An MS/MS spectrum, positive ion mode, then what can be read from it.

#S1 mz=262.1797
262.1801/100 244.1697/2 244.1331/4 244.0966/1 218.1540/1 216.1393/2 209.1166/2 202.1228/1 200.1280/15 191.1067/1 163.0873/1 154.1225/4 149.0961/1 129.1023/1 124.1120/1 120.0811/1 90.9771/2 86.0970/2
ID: Likely formula C16H23NO2 ([M+H]+, ion C16H24NO2+). Observed at 2.9 min.

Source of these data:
Source given for the study: environmental samples
MS platform: Q Exactive
Study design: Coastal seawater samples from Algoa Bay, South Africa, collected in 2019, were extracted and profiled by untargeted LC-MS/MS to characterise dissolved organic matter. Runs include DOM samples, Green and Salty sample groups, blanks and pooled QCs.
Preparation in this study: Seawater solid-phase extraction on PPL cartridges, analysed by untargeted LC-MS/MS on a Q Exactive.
Material: coastal sea water DOM
Extract: PPL solid-phase extraction
Dataset: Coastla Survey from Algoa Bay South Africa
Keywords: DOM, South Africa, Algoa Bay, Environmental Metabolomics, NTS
